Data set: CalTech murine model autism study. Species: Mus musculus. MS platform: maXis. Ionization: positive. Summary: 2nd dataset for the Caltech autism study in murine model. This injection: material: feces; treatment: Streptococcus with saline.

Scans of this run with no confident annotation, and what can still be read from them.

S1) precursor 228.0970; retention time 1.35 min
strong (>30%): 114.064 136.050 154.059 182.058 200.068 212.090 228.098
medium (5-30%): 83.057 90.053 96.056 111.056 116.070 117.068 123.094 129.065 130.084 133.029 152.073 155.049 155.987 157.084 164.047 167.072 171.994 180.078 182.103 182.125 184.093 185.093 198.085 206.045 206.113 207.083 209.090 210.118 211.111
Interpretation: Losses from the precursor: C5H8O4 to 96.056. Small ions: 129.065 C5H9N2O2+, 116.070 C5H10NO2+. Formula: undetermined. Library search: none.

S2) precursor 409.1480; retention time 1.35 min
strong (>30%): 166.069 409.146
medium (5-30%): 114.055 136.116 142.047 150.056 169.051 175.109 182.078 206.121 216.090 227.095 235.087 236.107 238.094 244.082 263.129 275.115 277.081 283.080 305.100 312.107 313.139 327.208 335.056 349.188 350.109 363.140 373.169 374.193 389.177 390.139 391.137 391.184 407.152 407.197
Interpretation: Losses from the precursor: HCl to 373.169. Small ions: 114.055 C5H8NO2+. Formula: undetermined. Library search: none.

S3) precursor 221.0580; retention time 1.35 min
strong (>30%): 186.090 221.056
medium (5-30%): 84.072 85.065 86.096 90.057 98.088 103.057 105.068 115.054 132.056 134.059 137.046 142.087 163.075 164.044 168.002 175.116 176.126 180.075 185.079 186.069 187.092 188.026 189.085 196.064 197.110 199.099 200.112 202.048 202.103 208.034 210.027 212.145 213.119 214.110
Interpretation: Ion formula C10H10ClN4+; adduct and structure open. A better scan would help confirm this.
